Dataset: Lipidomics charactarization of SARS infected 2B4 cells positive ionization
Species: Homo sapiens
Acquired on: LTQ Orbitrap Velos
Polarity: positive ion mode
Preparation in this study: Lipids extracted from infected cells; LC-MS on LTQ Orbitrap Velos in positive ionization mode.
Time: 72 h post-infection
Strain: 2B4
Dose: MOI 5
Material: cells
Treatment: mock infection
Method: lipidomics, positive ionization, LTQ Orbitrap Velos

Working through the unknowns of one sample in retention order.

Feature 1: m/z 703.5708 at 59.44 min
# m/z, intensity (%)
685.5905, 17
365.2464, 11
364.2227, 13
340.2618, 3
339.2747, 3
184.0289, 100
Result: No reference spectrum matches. Tentative formulas, best first: C39H80N2O6P+ (83% of fragment height).

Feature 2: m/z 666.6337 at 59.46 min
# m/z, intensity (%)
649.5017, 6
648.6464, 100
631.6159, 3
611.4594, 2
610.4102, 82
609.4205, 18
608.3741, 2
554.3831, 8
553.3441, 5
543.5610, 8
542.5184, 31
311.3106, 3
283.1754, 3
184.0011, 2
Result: Best ion formula, uncertain: C42H84NO4+. This scan alone may not settle the call. Some main peaks are unassigned, so the spectrum may be mixed.

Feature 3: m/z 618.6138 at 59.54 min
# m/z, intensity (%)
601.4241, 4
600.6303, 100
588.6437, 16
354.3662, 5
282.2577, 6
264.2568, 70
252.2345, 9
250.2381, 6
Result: Ion formula C41H80NO2+; adduct and structure open. This scan alone may not settle the call. Some main peaks are unassigned, so the spectrum may be mixed.

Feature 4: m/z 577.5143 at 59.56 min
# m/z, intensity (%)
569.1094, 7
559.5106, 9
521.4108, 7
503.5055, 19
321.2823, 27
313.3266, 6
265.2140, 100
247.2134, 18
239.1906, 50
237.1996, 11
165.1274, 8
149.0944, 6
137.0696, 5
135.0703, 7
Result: Best ion formula, uncertain: C37H69O4+.

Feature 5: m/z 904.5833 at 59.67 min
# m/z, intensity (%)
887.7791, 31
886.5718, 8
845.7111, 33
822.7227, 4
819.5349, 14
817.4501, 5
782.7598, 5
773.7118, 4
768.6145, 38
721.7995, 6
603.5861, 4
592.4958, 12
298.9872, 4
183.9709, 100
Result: Best ion formula, uncertain: C47H87NO13P+.
Peak formulas, by exact mass: m/z 183.9709 C2H2NO9+; m/z 592.4958 C37H69O3P+•; m/z 886.5718 C47H85NO12P+ (loss of H2O)

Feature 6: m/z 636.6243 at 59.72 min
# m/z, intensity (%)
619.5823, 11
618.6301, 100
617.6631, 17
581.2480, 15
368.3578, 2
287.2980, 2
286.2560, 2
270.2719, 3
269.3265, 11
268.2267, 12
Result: Best ion formula, uncertain: C41H82NO3+.

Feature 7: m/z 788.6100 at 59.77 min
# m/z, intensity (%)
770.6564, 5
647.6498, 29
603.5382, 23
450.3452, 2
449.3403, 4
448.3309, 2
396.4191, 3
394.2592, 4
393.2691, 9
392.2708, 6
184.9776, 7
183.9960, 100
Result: Best ion formula, uncertain: C44H87NO8P+. This scan alone may not settle the call.

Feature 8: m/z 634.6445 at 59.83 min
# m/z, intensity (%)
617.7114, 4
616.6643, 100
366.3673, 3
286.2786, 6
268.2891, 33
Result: Best ion formula, uncertain: C42H84NO2+. Some main peaks are unassigned, so the spectrum may be mixed.

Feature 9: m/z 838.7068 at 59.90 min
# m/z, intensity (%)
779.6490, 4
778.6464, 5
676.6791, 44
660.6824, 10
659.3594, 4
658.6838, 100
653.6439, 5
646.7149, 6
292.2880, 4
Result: C50H96NO8+; most likely C50H95NO8 as [M+H]+. No structure assigned. Class: Sphingolipids. This scan alone may not settle the call.
Peak formulas, by exact mass: m/z 646.7149 C45H92N+; m/z 658.6838 C45H88NO+; m/z 778.6464 C47H88NO7+ (loss of C3H8O)

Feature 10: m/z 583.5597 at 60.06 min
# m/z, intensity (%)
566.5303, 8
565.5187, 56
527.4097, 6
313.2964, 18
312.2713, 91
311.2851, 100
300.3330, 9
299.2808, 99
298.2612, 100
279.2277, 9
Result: Best ion formula, uncertain: C37H75O4+. This scan alone may not settle the call.

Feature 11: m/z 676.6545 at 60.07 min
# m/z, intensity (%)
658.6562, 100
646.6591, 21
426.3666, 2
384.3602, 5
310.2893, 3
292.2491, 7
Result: Best ion formula, uncertain: C44H86NO3+.

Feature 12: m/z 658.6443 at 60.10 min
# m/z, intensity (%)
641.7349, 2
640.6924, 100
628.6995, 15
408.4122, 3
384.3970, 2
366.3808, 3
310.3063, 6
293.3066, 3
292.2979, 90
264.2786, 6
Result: Best ion formula, uncertain: C44H84NO2+. This scan alone may not settle the call. Some main peaks are unassigned, so the spectrum may be mixed.

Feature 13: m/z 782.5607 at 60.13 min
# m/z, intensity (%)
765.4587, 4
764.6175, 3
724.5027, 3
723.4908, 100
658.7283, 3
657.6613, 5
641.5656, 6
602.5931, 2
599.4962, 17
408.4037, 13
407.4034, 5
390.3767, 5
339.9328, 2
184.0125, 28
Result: Probably PC O-34:2;O, C42H82NO8P, as [M+Na]+. This scan alone may not settle the call.
Peak formulas, by exact mass: m/z 184.0125 C5H8NNaO3P+; m/z 599.4962 C37H68NaO4+; m/z 723.4908 C39H73NaO8P+ (loss of C3H9N)

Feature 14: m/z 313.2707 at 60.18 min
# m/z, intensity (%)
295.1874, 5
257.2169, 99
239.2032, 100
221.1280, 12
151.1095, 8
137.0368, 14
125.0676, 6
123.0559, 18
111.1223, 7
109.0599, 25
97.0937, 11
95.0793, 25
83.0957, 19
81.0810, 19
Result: Best ion formula, uncertain: C19H37O3+. This scan alone may not settle the call. Some main peaks are unassigned, so the spectrum may be mixed.

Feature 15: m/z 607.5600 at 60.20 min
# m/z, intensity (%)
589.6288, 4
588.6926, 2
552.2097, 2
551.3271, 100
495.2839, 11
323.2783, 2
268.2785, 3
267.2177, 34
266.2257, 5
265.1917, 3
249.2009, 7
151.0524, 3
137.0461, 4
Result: Ion formula C39H75O4+; adduct and structure open. This scan alone may not settle the call.

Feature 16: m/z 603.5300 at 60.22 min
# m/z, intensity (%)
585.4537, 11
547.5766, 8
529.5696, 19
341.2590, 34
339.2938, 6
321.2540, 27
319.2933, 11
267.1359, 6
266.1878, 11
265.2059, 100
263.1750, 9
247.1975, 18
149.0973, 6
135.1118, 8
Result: Best ion formula, uncertain: C39H71O4+.

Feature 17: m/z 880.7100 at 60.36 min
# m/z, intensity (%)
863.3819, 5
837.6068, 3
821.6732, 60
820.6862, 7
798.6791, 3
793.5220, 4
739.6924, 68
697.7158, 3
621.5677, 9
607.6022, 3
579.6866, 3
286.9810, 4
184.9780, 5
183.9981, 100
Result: Best ion formula, uncertain: C52H99NO7P+. This scan alone may not settle the call.
Peak formulas, by exact mass: m/z 739.6924 C50H91O3+; m/z 820.6862 C50H95NO5P+ (loss of C2H4O2); m/z 821.6732 C50H94O6P+ (loss of C2H5NO)

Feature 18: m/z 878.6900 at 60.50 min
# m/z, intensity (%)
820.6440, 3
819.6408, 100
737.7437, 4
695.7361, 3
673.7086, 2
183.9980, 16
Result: Best ion formula, uncertain: C52H97NO7P+. This scan alone may not settle the call.
Peak formulas, by exact mass: m/z 819.6408 C49H90NO6P+•

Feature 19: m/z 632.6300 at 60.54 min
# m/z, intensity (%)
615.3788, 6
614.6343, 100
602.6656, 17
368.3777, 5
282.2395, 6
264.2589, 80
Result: Ion formula C42H82NO2+; adduct and structure open. This scan alone may not settle the call. Some main peaks are unassigned, so the spectrum may be mixed.

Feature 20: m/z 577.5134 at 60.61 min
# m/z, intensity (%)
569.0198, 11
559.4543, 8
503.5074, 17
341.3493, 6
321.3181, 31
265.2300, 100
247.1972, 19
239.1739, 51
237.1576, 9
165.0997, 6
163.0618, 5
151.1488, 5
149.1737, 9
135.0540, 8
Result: Ion formula C37H69O4+; adduct and structure open. This scan alone may not settle the call.

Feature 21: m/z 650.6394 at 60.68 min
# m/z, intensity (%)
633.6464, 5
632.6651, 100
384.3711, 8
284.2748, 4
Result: Best ion formula, uncertain: C42H84NO3+. This scan alone may not settle the call. Some main peaks are unassigned, so the spectrum may be mixed.

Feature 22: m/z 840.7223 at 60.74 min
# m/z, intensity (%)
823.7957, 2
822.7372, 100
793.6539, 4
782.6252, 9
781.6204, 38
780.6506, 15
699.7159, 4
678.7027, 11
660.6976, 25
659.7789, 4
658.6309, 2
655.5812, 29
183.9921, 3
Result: Best ion formula, uncertain: C50H98NO8+. Some main peaks are unassigned, so the spectrum may be mixed.

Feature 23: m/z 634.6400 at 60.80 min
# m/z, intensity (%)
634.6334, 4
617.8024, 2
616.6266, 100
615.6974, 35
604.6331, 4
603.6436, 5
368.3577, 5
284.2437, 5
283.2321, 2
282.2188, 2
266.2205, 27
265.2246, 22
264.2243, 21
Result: Likely inorganic or metal-containing ion. This scan alone may not settle the call.

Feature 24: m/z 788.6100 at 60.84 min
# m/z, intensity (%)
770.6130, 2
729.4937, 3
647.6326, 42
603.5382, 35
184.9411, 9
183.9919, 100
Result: Best ion formula, uncertain: C44H87NO8P+. This scan alone may not settle the call.

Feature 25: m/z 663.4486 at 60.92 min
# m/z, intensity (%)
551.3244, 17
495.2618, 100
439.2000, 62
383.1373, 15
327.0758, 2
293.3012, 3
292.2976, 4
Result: Likely Tris(2,4-di-tert-butylphenyl)phosphate, CC(C)(C)c1ccc(OP(=O)(Oc2ccc(C(C)(C)C)cc2C(C)(C)C)Oc2ccc(C(C)(C)C)cc2C(C)(C)C)c(C(C)(C)C)c1 or a close isomer (C42H63O4P, [M+H]+). Class: Organic phosphoric acids and derivatives.
Ranked candidates for C42H63O4P [M+H]+: Tris(2,4-di-tert-butylphenyl)phosphate, CC(C)(C)c1ccc(OP(=O)(Oc2ccc(C(C)(C)C)cc2C(C)(C)C)Oc2ccc(C(C)(C)C)cc2C(C)(C)C)c(C(C)(C)C)c1 (0.43); tris(3,5-ditert-butylphenyl) phosphate, CC(C)(C)c1cc(OP(=O)(Oc2cc(C(C)(C)C)cc(C(C)(C)C)c2)Oc2cc(C(C)(C)C)cc(C(C)(C)C)c2)cc(C(C)(C)C)c1 (0.03); something else (0.54)
Peak formulas, by exact mass: m/z 383.1373 C22H24O4P+; m/z 439.2000 C26H32O4P+; m/z 495.2618 C30H40O4P+; m/z 551.3244 C34H48O4P+

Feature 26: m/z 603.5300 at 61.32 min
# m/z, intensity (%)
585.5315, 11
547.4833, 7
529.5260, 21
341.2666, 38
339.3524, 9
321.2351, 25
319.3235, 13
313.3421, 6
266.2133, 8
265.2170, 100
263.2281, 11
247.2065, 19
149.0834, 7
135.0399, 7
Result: Best ion formula, uncertain: C39H71O4+.

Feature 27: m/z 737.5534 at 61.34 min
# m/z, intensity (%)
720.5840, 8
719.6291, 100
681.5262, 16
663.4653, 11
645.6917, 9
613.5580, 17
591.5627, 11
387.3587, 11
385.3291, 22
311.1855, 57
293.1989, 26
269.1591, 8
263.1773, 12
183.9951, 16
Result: Best ion formula, uncertain: C42H78N2O6P+. This scan alone may not settle the call.

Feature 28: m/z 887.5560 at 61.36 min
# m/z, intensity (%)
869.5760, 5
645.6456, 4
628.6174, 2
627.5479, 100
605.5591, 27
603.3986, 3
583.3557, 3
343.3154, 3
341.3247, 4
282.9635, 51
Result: Tentatively the lipid PI 38:4 (C47H83O13P, [M+H]+). This scan alone may not settle the call.
Peak formulas, by exact mass: m/z 627.5479 C45H71O+

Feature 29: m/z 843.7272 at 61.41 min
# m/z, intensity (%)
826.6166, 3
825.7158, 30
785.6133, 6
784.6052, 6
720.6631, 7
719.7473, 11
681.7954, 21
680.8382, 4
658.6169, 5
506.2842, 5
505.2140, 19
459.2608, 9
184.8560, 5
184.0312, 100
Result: Best ion formula, uncertain: C49H100N2O6P+. This scan alone may not settle the call.
